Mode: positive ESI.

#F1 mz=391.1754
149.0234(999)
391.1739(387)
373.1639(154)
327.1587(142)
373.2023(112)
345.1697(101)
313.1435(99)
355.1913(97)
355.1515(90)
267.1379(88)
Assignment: Fragments: 267.1379 C18H19O2+, 149.0234 C8H5O3+. Likely formula C21H26O7 ([M+H]+, ion C21H27O7+). (p = 0.79). tR 436 s.

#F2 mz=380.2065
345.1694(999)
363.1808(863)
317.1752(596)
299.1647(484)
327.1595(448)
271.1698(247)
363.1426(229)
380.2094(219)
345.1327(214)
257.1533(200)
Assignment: Losses from the precursor: NH3 to 363.1808. Likely formula C20H26O6 ([M+NH4]+, ion C20H30NO6+). (p = 0.98). tR 437 s.

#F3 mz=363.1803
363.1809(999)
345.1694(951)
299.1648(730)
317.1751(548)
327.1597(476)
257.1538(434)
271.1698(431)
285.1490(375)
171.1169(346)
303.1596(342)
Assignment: Losses from the precursor: 2 H2O to 327.1597, CH2O2 to 317.1751, C2H4O2 to 303.1596, CH2O2 + H2O to 299.1648. Assigned ions: 317.1751 C19H25O4+, 299.1648 C19H23O3+. Likely formula C20H26O6 ([M+H]+, ion C20H27O6+). (p = 0.94). tR 440 s.

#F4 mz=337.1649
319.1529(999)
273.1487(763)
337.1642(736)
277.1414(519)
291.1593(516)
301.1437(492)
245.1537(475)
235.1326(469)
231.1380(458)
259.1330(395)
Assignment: Losses from the precursor: 2 H2O to 301.1437, CH2O2 to 291.1593, CH2O2 + H2O to 273.1487. Composition C18H25O6+; not identified further. (p = 1.00). tR 440 s.

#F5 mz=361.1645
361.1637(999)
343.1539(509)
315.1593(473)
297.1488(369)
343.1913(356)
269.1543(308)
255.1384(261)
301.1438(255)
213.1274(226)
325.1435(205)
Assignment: Losses from the precursor: 2 H2O to 325.1435, CH2O2 to 315.1593, C2H4O2 to 301.1438, CH2O2 + H2O to 297.1488. Likely formula C20H24O6 ([M+H]+, ion C20H25O6+). (p = 0.86). tR 442 s.

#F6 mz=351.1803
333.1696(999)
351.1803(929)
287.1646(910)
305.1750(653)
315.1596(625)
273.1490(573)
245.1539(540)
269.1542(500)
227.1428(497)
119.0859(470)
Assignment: Losses from the precursor: 2 H2O to 315.1596, CH2O2 to 305.1750, CH2O2 + H2O to 287.1646. Likely formula C19H26O6 ([M+H]+, ion C19H27O6+). (p = 0.92). tR 443 s.

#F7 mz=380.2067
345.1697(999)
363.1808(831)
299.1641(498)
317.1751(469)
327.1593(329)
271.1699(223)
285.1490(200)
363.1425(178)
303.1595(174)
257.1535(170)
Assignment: Losses from the precursor: NH3 to 363.1808, H2O + NH3 to 345.1697. Likely formula C20H26O6 ([M+NH4]+, ion C20H30NO6+). (p = 0.97). tR 444 s.

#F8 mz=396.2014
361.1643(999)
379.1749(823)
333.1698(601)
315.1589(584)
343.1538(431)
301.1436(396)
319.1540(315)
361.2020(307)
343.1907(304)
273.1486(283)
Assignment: Likely formula C20H26O7 ([M+NH4]+, ion C20H30NO7+). tR 446 s.

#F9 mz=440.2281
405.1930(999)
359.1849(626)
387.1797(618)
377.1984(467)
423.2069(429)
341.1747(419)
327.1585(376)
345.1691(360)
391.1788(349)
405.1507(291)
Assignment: Losses from the precursor: H2O + NH3 to 405.1930. Likely formula C22H30O8 ([M+NH4]+, ion C22H34NO8+). tR 446 s.

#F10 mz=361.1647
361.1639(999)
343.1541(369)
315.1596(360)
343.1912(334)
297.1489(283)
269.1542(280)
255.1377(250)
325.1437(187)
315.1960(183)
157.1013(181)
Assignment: Losses from the precursor: 2 H2O to 325.1437, CH2O2 to 315.1596, CH2O2 + H2O to 297.1489. Likely formula C20H24O6 ([M+H]+, ion C20H25O6+). (p = 0.86). tR 448 s.

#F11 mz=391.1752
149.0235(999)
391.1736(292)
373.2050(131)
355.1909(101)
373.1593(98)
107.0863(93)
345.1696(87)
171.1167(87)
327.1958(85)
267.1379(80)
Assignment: Likely formula C21H26O7 ([M+H]+, ion C21H27O7+). (p = 0.80). tR 449 s.

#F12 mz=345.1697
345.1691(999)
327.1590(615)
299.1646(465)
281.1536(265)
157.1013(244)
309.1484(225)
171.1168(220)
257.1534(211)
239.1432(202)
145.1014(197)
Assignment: Losses from the precursor: CH2O2 to 299.1646, CH2O2 + H2O to 281.1536. Composition C20H25O5+; not identified further. (p = 1.00). tR 449 s.

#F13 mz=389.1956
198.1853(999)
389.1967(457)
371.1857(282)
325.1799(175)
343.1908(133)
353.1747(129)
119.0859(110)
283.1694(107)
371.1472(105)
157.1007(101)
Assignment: Losses from the precursor: H2O to 371.1857, 2 H2O to 353.1747, CH2O2 to 343.1908, CH2O2 + H2O to 325.1799. Fragments: 371.1857 C22H27O5+, 343.1908 C21H27O4+, 119.0859 C9H11+. Composition C22H29O6+; not identified further. tR 450 s.

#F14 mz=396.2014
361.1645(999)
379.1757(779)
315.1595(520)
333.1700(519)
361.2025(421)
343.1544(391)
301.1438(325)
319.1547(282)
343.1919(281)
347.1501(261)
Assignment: Losses from the precursor: NH3 to 379.1757, H2O + NH3 to 361.1645. Main product ions: 379.1757 C20H27O7+, 315.1595 C19H23O4+. Likely formula C20H26O7 ([M+NH4]+, ion C20H30NO7+). (p = 0.94). tR 455 s.

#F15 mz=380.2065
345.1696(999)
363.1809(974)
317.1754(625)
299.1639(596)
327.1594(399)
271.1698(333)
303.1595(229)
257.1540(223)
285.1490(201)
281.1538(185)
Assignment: Losses from the precursor: NH3 to 363.1809, H2O + NH3 to 345.1696. Likely formula C20H26O6 ([M+NH4]+, ion C20H30NO6+). (p = 0.98). tR 459 s.

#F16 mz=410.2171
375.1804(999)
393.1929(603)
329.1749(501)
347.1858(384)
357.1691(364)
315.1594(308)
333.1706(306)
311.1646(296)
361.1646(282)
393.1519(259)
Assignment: Losses from the precursor: NH3 to 393.1929, H2O + NH3 to 375.1804. Likely formula C21H28O7 ([M+NH4]+, ion C21H32NO7+). (p = 0.96). tR 460 s.

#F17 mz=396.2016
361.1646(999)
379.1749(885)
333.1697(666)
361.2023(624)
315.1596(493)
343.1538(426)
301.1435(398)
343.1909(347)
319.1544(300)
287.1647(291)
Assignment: Losses from the precursor: H2O + NH3 to 361.1646. Main product ions: 319.1544 C18H23O5+, 315.1596 C19H23O4+, 301.1435 C18H21O4+, 287.1647 C18H23O3+. Likely formula C20H26O7 ([M+NH4]+, ion C20H30NO7+). (p = 0.98). tR 461 s.

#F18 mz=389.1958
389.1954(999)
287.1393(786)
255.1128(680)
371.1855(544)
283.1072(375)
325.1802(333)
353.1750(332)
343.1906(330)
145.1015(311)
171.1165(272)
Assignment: Losses from the precursor: H2O to 371.1855, 2 H2O to 353.1750, CH2O2 to 343.1906, CH2O2 + H2O to 325.1802. Assigned ions: 371.1855 C22H27O5+, 353.1750 C22H25O4+, 343.1906 C21H27O4+, 325.1802 C21H25O3+. Likely formula C22H28O6 ([M+H]+, ion C22H29O6+). (p = 0.76). tR 461 s.

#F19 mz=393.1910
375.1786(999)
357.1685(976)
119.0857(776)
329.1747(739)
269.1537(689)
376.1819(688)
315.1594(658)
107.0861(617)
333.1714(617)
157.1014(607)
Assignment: Losses from the precursor: C2H4O2 to 333.1714. Fragments: 315.1594 C19H23O4+, 269.1537 C18H21O2+, 119.0857 C9H11+. Likely formula C21H28O7 ([M+H]+, ion C21H29O7+). Class: Prenol lipids. (p = 0.86). tR 462 s.

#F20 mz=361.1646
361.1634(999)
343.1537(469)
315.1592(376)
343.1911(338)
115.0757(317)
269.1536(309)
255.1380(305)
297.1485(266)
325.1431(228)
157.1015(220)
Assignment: Losses from the precursor: CH2O2 to 315.1592, CH2O2 + H2O to 297.1485. Low-mass fragments fit 115.0757 C6H11O2+. No confident formula. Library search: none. tR 462 s.

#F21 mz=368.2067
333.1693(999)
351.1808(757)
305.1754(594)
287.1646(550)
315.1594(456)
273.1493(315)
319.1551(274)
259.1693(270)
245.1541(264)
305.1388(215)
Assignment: Losses from the precursor: NH3 to 351.1808. Assigned ions: 351.1808 C19H27O6+, 305.1754 C18H25O4+, 287.1646 C18H23O3+. Likely formula C19H26O6 ([M+NH4]+, ion C19H30NO6+). (p = 0.97). tR 463 s.

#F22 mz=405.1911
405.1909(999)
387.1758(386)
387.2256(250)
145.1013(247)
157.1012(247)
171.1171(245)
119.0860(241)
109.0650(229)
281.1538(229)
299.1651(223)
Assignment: Tentative composition C22H29O7+. (p = 0.70). tR 463 s.

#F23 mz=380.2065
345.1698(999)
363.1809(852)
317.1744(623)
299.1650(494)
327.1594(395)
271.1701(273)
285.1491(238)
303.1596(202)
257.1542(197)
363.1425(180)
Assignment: Losses from the precursor: NH3 to 363.1809, H2O + NH3 to 345.1698. Likely formula C20H26O6 ([M+NH4]+, ion C20H30NO6+). (p = 0.97). tR 465 s.

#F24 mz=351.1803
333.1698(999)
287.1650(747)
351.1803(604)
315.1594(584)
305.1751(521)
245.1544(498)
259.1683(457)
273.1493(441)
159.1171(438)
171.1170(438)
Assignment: Losses from the precursor: 2 H2O to 315.1594, CH2O2 to 305.1751, CH2O2 + H2O to 287.1650, C6H12O6 to 171.1170. Likely formula C19H26O6 ([M+H]+, ion C19H27O6+). (p = 0.89). tR 466 s.

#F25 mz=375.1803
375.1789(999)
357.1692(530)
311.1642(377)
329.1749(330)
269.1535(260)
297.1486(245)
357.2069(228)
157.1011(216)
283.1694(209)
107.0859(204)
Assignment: Losses from the precursor: CH2O2 to 329.1749. Low-mass fragments fit 107.0859 C8H11+. No confident formula. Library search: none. tR 466 s.

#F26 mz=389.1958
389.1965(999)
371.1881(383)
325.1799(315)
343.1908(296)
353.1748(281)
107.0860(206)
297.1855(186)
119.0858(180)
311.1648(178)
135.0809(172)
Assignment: Losses from the precursor: CH2O2 to 343.1908, CH2O2 + H2O to 325.1799. Fragment formulas: 343.1908 C21H27O4+, 297.1855 C20H25O2+, 119.0858 C9H11+, 107.0860 C8H11+. Composition C22H29O6+; not identified further. (p = 0.99). tR 468 s.

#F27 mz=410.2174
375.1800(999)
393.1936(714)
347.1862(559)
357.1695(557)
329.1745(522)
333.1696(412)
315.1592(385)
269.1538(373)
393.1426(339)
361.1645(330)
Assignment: Likely formula C21H28O7 ([M+NH4]+, ion C21H32NO7+). tR 468 s.

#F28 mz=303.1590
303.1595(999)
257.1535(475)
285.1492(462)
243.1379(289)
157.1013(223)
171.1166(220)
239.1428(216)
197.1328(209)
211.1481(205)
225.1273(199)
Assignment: Losses from the precursor: H2O to 285.1492, CH2O2 to 257.1535, C2H4O2 to 243.1379, C5H8O4 to 171.1166. Composition C18H23O4+; not identified further. (p = 1.00). tR 469 s.

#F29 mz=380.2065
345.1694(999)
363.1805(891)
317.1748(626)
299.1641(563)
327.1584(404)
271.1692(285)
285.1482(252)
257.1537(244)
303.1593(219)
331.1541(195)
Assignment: Losses from the precursor: NH3 to 363.1805. Likely formula C20H26O6 ([M+NH4]+, ion C20H30NO6+). tR 472 s.

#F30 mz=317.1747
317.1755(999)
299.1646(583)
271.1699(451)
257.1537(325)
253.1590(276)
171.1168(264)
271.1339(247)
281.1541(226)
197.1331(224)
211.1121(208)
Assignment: Losses from the precursor: H2O to 299.1646, CH2O2 to 271.1699, C2H4O2 to 257.1537, CH2O2 + H2O to 253.1590. Main product ions: 299.1646 C19H23O3+, 271.1699 C18H23O2+. Likely formula C19H24O4 ([M+H]+, ion C19H25O4+). (p = 0.74). tR 472 s.

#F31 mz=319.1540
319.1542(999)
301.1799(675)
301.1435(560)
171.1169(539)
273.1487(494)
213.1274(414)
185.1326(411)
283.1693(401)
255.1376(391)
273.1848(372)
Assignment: Losses from the precursor: H2O to 301.1435, CH2O2 to 273.1487. Composition C18H23O5+; not identified further. (p = 1.00). tR 474 s.

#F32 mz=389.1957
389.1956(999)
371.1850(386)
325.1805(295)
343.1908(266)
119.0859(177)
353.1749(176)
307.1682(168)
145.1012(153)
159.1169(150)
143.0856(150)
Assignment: Losses from the precursor: 2 H2O to 353.1749, CH2O2 to 343.1908, CH2O2 + H2O to 325.1805. Fragments: 343.1908 C21H27O4+, 325.1805 C21H25O3+, 119.0859 C9H11+. Composition C22H29O6+; not identified further. (p = 1.00). tR 474 s.

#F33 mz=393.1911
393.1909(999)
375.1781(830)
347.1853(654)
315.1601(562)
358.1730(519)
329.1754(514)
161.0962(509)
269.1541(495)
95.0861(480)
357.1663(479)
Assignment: Losses from the precursor: CH2O2 + H2O to 329.1754. Fragment formulas: 329.1754 C20H25O4+, 315.1601 C19H23O4+. Likely formula C21H28O7 ([M+H]+, ion C21H29O7+). (p = 0.85). tR 477 s.

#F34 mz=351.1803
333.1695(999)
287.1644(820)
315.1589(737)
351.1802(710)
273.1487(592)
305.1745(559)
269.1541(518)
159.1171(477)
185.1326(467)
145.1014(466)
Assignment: Losses from the precursor: CH2O2 + H2O to 287.1644. Fragment formulas: 287.1644 C18H23O3+, 273.1487 C17H21O3+, 269.1541 C18H21O2+. Likely formula C19H26O6 ([M+H]+, ion C19H27O6+). (p = 0.92). tR 477 s.

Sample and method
Source given for the study: environmental samples
Instrument: Q Exactive
Preparation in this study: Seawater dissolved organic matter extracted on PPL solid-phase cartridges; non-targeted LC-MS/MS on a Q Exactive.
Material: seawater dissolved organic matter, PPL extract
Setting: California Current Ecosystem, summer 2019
Extract: PPL solid-phase extraction
Data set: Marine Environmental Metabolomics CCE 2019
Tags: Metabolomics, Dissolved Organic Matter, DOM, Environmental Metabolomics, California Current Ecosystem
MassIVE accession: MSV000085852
